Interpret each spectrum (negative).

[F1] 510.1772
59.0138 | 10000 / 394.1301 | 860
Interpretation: Best ion formula, uncertain: C27H28NO9-. Confidence 0.57. Energy setting: 27.5.
Peak assignments: 59.0138 C2H3O2-; 394.1301 C22H20NO6-

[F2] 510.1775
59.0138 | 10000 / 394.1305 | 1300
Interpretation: Best ion formula, uncertain: C27H28NO9-. Confidence 0.57. Energy setting: 27.5.
Peak assignments: 59.0138 C2H3O2-; 394.1305 C22H20NO6-

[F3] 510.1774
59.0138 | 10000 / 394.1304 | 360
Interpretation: Best ion formula, uncertain: C27H28NO9-. Confidence 0.51. Energy setting: 27.5.
Peak assignments: 59.0138 C2H3O2-

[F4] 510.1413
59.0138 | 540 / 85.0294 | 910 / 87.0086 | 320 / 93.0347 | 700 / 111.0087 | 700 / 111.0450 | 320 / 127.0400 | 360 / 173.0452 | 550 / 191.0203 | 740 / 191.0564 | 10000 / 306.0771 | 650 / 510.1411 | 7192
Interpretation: Candidate ion formulas, none certain: C26H24NO10- (score 0.67, explains 100%). Top candidate: [M-H]- of C26H25NO10. If C26H24NO10-: fragment formulas: 306.0771 C18H12NO4-, 191.0564 C7H11O6-, 191.0203 C6H7O7-, 173.0452 C7H9O5-, 111.0087 C5H3O3-, 93.0347 C6H5O-, 85.0294 C4H5O2-, 59.0138 C2H3O2-. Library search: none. Energy setting: 27.5.

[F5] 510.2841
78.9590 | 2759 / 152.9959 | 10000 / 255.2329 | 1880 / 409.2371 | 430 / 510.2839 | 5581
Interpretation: Likely formula C23H46NO9P ([M-H]-, ion C23H45NO9P-). Class: Glycerophospholipids. Confidence 0.99. Energy setting: 27.5.
Peak assignments: 78.9590 O3P-; 152.9959 C3H6O5P-; 255.2329 C16H31O2-; 409.2371 C19H38O7P-; 510.2839 C23H45NO9P- precursor
Chance of each structure for C23H46NO9P [M-H]-: CCCCCCCCCCCCCCCC(=O)OCC(O)COP(=O)(O)OC(C)C(N)C(=O)O: 0.21; CCCCCCCCCCCCCCCC(=O)OCC(O)COP(=O)(O)OCC(NC)C(=O)O (in silico): 0.05; CCCCCCCCCCCCCC(C)C(=O)OCC(O)COP(=O)(O)OC(C)C(N)C(=O)O: 0.04; not listed: 0.70

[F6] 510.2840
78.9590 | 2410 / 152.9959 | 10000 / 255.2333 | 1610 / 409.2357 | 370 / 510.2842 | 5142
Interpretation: Likely formula C23H46NO9P ([M-H]-, ion C23H45NO9P-). Class: Glycerophospholipids. Confidence 0.99. Energy setting: 27.5.
Peak assignments: 78.9590 O3P-; 152.9959 C3H6O5P-; 255.2333 C16H31O2-; 510.2842 C23H45NO9P- precursor
Chance of each structure for C23H46NO9P [M-H]-: CCCCCCCCCCCCCCCC(=O)OCC(O)COP(=O)(O)OC(C)C(N)C(=O)O: 0.21; CCCCCCCCCCCCCCCC(=O)OCC(O)COP(=O)(O)OCC(NC)C(=O)O (in silico): 0.05; CCCCCCCCCCCCCC(C)C(=O)OCC(O)COP(=O)(O)OC(C)C(N)C(=O)O: 0.04; not listed: 0.70

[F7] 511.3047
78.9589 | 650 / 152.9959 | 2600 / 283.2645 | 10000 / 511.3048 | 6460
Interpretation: A weak lead: LPG 18:0, C24H49O9P, [M-H]-. Confidence 0.60. Energy setting: 27.5.
Peak assignments: 78.9589 O3P-; 152.9959 C3H6O5P-; 283.2645 C18H35O2-; 511.3048 C24H48O9P- precursor

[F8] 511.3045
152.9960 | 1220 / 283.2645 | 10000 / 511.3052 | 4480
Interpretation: A weak lead: LPG 18:0, C24H49O9P, [M-H]-. Confidence 0.60. Energy setting: 27.5.
Peak assignments: 152.9960 C3H6O5P-; 283.2645 C18H35O2-; 511.3052 C24H48O9P- precursor

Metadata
Species named by the depositors: Coptis chinensis
Acquired on: Q Exactive
Dataset: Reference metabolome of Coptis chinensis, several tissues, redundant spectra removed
